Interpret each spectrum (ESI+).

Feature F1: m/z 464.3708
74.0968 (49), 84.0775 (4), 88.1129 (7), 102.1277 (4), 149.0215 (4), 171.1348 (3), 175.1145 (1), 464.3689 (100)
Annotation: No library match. No formula scored well. Low-mass fragments fit 102.1277 C6H16N+, 88.1129 C5H14N+, 74.0968 C4H12N+. RT 8.0 min.

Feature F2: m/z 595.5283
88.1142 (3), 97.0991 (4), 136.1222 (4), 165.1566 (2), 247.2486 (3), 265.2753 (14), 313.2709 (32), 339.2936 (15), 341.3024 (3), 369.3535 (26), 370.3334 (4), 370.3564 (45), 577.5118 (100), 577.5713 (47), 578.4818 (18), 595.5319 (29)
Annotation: Composition C37H71O5+; not identified further. RT 8.0 min.

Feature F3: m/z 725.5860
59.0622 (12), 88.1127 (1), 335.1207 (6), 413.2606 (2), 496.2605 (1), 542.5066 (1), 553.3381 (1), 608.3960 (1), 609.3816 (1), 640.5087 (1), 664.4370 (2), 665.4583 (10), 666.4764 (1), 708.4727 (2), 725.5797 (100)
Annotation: Tentative composition C45H77N2O5+. Another ion of the same compound would help confirm this. RT 7.5 min.

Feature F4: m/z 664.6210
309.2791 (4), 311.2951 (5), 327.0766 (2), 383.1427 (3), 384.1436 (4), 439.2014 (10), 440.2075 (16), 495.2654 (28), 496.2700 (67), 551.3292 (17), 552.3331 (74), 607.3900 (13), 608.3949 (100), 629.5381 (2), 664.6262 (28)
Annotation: Tentative composition C42H82NO4+. Some main peaks are unassigned, so the spectrum may be mixed. RT 7.6 min.

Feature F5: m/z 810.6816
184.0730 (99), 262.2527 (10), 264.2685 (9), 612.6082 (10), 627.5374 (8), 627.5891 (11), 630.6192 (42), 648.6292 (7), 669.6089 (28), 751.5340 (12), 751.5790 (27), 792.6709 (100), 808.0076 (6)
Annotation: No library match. No formula scored well. Mass differences fit H2O to 792.6709, C6H12O6 to 630.6192. RT 7.9 min.

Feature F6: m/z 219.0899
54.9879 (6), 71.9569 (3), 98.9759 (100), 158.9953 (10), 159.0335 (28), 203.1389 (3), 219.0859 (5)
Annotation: Reads as metal adduct ion. Estimated probability 0.71. RT 7.9 min.

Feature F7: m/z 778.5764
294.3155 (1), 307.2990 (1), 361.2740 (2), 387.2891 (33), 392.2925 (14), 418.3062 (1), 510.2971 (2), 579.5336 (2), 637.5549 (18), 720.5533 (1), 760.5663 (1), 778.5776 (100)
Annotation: Fragments: 392.2925 C20H43NO4P+, 387.2891 C25H39O3+. Tentatively the lipid PE O-40:6 (C45H80NO7P, [M+H]+). Estimated probability 0.55. RT 7.3 min.

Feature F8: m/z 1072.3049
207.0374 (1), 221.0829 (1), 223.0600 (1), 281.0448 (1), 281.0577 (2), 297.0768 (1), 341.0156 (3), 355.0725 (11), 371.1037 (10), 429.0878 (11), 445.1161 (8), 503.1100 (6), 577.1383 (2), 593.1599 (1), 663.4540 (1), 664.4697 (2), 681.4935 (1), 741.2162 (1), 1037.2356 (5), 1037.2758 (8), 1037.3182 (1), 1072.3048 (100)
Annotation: Reads as siloxane background ion. Estimated probability 0.95. RT 7.7 min.

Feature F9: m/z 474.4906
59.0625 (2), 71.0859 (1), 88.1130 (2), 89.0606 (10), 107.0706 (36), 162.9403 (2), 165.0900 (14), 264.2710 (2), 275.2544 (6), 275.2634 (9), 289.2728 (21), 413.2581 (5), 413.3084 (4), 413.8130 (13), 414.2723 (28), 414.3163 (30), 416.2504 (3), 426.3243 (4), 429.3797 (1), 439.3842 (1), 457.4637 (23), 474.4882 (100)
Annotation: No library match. No formula scored well. Mass differences fit NH3 to 457.4637. Low-mass fragments fit 107.0706 C4H11O3+, 89.0606 C4H9O2+, 88.1130 C5H14N+. RT 7.8 min.

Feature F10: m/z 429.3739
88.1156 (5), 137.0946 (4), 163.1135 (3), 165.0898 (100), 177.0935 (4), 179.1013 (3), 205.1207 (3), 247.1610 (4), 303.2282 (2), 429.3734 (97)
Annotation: Composition C29H49O2+; not identified further. A better scan would help confirm this. RT 7.5 min.

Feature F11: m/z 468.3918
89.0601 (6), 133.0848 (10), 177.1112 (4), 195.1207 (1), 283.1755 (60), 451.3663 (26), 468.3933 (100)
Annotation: [M+NH4]+ of C24H50O7; a weak lead is Hexaethylene glycol monododecyl ether, CCCCCCCCCCCCOCCOCCOCCOCCOCCOCCO or something close to it. Class: Organooxygen compounds. Estimated probability 0.51. RT 7.6 min.
Candidates for C24H50O7 [M+NH4]+, with the chance of each: Hexaethylene glycol monododecyl ether, CCCCCCCCCCCCOCCOCCOCCOCCOCCOCCO (0.27); CCCCCCCCCCC(C)OCCOCCOCCOCCOCCOCCO (in silico) (0.04); CCCCCCCC(CCCC)OCCOCCOCCOCCOCCOCCO (0.03); other (0.66)

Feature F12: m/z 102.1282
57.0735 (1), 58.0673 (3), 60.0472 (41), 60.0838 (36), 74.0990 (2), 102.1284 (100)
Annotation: Tentative composition C6H16N+. RT 7.5 min.

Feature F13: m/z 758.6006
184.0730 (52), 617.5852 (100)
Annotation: Tentative composition C43H85NO7P+. Class: Glycerophospholipids. Estimated probability 0.83. RT 7.9 min.

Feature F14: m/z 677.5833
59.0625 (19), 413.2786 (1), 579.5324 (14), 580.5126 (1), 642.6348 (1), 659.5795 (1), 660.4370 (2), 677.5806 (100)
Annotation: Tentative composition C41H77N2O5+. Another ion of the same compound would help confirm this. RT 7.7 min.

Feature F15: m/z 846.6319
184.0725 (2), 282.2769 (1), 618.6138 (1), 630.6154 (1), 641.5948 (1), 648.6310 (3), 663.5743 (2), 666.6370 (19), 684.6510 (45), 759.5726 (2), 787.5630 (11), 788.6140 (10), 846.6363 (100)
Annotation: Fragments: 787.5630 C45H81NaO7P+, 759.5726 C46H80O6P+, 666.6370 C42H84NO4+. Tentative composition C48H90NNaO7P+. RT 8.0 min.

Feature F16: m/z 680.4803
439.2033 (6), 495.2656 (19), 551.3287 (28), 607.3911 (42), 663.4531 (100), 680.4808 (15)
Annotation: [M+NH4]+ of C42H63O4P, probably Tris(2,4-di-tert-butylphenyl)phosphate, CC(C)(C)c1ccc(OP(=O)(Oc2ccc(C(C)(C)C)cc2C(C)(C)C)Oc2ccc(C(C)(C)C)cc2C(C)(C)C)c(C(C)(C)C)c1. Class: Organic phosphoric acids and derivatives. Estimated probability 0.73. RT 7.6 min.
Candidates for C42H63O4P [M+NH4]+, with the chance of each: Tris(2,4-di-tert-butylphenyl)phosphate, CC(C)(C)c1ccc(OP(=O)(Oc2ccc(C(C)(C)C)cc2C(C)(C)C)Oc2ccc(C(C)(C)C)cc2C(C)(C)C)c(C(C)(C)C)c1 (0.73); tris(3,5-ditert-butylphenyl) phosphate, CC(C)(C)c1cc(OP(=O)(Oc2cc(C(C)(C)C)cc(C(C)(C)C)c2)Oc2cc(C(C)(C)C)cc(C(C)(C)C)c2)cc(C(C)(C)C)c1 (0.04); other (0.23)

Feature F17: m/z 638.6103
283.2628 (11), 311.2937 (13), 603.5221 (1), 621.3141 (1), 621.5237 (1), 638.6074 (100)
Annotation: Tentative composition C40H80NO4+. Estimated probability 0.62. RT 7.5 min.

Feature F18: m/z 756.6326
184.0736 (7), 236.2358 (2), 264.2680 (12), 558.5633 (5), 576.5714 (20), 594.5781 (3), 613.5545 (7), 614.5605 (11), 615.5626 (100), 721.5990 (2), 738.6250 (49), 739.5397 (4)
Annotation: Composition C44H86NO8+; not identified further. RT 7.4 min.

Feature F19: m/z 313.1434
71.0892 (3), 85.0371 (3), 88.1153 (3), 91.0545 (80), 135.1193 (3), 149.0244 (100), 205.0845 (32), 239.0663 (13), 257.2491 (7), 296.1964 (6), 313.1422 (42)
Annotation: [M+H]+ of C19H20O4; probably Benzyl butyl phthalate, CCCCOC(=O)c1ccccc1C(=O)OCc1ccccc1 or a near isomer. Class: Benzene and substituted derivatives. A better scan would help confirm this. Estimated probability 0.80. RT 7.6 min.
Candidates for C19H20O4 [M+H]+, with the chance of each: Benzyl butyl phthalate, CCCCOC(=O)c1ccccc1C(=O)OCc1ccccc1 (0.80); other (0.20)

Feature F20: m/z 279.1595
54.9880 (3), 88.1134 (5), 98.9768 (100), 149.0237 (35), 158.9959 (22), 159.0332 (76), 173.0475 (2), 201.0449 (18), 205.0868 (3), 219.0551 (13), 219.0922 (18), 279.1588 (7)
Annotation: Tentative composition C16H23O4+. May be an in-source fragment. Some main peaks are unassigned, so the spectrum may be mixed. RT 7.9 min.

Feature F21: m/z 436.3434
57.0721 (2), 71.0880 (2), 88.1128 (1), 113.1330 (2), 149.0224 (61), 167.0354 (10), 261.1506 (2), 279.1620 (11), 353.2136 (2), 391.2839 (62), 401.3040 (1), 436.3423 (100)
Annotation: Tentative composition C26H46NO4+. The call may need more than this one scan. RT 7.6 min.

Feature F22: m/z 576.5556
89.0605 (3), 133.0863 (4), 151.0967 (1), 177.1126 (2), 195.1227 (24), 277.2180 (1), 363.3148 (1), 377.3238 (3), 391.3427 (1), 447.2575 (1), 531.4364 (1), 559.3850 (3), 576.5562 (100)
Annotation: Peaks explained: 391.3427 C22H47O5+, 195.1227 C8H19O5+. C34H74NO5+; most likely C34H70O5 as [M+NH4]+. No structure assigned. Estimated probability 0.84. RT 7.5 min.
Candidates for C34H70O5 [M+NH4]+, with the chance of each: CCCCCCCCCCCCCCCCCCCCCCCCCCOCCOCCOCCOCCO (in silico) (0.17); CCCCCCCCCCCCCOCCOCCOCCOCCOCCCCCCCCCCCCC (0.07); other (0.76)

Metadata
Organism: Rattus norvegicus
Sample: treatment: untrained control; strain: high capacity runner (HCR); material: plasma; time: 126 week of age; sex: Male; method: RP LC-QTOF
Dataset: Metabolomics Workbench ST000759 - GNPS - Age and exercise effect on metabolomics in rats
